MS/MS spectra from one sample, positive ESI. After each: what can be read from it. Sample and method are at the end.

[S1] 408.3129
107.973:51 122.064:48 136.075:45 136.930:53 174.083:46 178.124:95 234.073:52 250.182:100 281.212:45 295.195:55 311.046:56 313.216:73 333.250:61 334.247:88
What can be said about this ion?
Best ion formula, uncertain: C24H42NO4+. Much of the strong signal is not assigned to this ion. RT 8.2 min.

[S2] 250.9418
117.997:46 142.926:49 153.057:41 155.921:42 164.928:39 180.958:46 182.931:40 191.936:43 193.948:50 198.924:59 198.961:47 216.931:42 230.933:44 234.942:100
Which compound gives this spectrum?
Likely inorganic or metal-containing ion. (p = 0.65). RT 5.2 min.

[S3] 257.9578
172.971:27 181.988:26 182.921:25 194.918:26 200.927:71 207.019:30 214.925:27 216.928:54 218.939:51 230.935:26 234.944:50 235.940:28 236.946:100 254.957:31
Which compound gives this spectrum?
Likely inorganic or metal-containing ion. (p = 0.65). RT 4.9 min.

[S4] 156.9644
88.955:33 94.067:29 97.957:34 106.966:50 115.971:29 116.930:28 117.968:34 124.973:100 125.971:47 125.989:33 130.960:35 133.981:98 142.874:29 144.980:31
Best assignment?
Likely inorganic or metal-containing ion. (p = 0.65). RT 5.2 min.

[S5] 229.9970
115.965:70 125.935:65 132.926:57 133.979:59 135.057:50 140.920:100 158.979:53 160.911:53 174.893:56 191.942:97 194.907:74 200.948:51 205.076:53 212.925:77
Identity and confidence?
Likely inorganic or metal-containing ion. (p = 0.65). RT 4.8 min.

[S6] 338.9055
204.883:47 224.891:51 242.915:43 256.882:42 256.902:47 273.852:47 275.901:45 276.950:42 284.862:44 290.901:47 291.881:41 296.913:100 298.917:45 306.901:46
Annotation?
Likely inorganic or metal-containing ion. (p = 0.65). RT 5.3 min.

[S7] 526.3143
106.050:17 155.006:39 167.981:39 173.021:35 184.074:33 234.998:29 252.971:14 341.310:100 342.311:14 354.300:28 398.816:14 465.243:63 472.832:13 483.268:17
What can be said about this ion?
Unknown. RT 6.8 min.

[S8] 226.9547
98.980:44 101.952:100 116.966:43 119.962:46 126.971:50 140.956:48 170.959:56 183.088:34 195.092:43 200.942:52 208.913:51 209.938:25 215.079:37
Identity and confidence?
Likely inorganic or metal-containing ion. (p = 0.65). RT 8.2 min.

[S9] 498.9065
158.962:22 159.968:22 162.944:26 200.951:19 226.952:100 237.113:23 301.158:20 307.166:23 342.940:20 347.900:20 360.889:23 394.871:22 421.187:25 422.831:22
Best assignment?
Likely inorganic or metal-containing ion. (p = 0.65). RT 8.8 min.

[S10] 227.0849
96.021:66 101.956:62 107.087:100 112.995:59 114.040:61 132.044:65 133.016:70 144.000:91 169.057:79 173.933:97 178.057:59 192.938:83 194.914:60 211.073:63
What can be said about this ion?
Unknown. RT 5.8 min.

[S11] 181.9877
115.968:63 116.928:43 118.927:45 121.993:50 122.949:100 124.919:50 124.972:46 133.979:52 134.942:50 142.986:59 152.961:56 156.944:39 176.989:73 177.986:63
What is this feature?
Likely inorganic or metal-containing ion. (p = 0.65). RT 7.5 min.

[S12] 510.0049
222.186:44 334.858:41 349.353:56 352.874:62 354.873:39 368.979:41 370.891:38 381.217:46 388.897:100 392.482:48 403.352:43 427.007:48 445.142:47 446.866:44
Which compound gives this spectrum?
Likely inorganic or metal-containing ion. (p = 0.65). RT 5.5 min.

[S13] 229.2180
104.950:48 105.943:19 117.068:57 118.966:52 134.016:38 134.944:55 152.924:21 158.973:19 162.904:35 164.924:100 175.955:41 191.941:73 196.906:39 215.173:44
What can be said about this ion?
Best ion formula, uncertain: C14H29O2+. Much of the strong signal is not assigned to this ion. RT 7.5 min.

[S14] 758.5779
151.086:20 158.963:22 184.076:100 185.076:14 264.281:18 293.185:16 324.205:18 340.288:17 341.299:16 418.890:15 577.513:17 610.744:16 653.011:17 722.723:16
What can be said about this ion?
Best ion formula, uncertain: C42H81NO8P+. RT 8.1 min.

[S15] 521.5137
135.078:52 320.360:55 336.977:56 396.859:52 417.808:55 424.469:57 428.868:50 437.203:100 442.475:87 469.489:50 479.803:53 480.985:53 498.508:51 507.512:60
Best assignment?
Likely inorganic or metal-containing ion. (p = 0.65). RT 5.6 min.

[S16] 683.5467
229.142:8[C10H22NaO4+] 269.163:7 353.267:100[C19H38NaO4+] 354.000:5 354.274:20 357.160:7 460.844:6 486.817:6 517.211:6 523.972:7 555.281:6 641.096:31 642.109:9 644.099:16
Annotation?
A weak lead: MG 16:0, C19H38O4, [2M+Na]+. Another ion of the same compound would help confirm this. (p = 0.50). RT 7.6 min.

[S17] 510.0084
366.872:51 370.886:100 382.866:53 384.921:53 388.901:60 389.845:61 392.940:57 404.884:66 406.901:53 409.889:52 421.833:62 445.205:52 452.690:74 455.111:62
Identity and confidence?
Likely inorganic or metal-containing ion. (p = 0.65). RT 5.0 min.

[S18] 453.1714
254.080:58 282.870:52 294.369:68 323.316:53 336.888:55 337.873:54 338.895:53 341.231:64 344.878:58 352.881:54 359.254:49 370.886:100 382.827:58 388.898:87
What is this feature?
Best ion formula, uncertain: C24H30KO6+. Another ion of the same compound would help confirm this. Much of the strong signal is not assigned to this ion. RT 5.5 min.

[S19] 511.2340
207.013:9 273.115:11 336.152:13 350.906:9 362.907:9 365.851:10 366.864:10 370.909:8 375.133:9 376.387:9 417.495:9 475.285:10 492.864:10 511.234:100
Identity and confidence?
Best ion formula, uncertain: C27H36NaO8+. RT 5.4 min.

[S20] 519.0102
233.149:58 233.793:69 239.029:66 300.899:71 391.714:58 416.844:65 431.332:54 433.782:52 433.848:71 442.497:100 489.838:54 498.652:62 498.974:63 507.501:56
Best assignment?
Likely inorganic or metal-containing ion. (p = 0.65). RT 5.1 min.

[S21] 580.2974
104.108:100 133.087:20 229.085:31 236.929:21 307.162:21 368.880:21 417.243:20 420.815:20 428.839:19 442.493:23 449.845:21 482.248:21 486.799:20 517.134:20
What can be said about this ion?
Not annotated. RT 6.3 min.

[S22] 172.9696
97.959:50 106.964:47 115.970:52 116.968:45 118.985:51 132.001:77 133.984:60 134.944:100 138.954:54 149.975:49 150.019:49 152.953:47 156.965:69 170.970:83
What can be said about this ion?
Likely inorganic or metal-containing ion. (p = 0.65). RT 4.9 min.

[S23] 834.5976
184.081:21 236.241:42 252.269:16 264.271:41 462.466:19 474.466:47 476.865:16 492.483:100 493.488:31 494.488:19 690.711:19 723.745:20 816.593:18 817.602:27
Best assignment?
Ion formula C44H84NO13+; adduct and structure open. RT 8.7 min.

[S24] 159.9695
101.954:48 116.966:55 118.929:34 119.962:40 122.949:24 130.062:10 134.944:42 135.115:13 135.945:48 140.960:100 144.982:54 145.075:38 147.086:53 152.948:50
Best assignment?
Likely inorganic or metal-containing ion. (p = 0.65). RT 5.3 min.

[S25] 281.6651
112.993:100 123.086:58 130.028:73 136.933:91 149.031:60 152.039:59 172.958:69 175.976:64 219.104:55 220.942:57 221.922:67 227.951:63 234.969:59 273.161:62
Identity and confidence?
Likely inorganic or metal-containing ion. (p = 0.65). RT 6.9 min.

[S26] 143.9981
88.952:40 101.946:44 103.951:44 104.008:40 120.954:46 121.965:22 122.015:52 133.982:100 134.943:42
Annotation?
Likely inorganic or metal-containing ion. (p = 0.65). RT 6.6 min.

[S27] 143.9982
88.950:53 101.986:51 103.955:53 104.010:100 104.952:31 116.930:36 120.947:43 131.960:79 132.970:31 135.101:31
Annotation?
Likely inorganic or metal-containing ion. (p = 0.65). RT 7.3 min.

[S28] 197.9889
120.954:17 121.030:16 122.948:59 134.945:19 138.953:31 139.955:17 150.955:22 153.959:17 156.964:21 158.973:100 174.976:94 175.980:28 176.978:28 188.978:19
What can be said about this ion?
Likely inorganic or metal-containing ion. (p = 0.80). RT 6.5 min.

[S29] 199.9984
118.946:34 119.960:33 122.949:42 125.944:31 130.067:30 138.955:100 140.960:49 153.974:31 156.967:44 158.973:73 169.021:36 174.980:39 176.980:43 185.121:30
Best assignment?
Likely inorganic or metal-containing ion. (p = 0.65). RT 7.7 min.

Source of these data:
Organism or sample type: Homo sapiens
MS platform: maXis
Preparation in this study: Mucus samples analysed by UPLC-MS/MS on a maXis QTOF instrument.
Sample: material: lung mucus (sputum)
Title: CF sinusitis samples
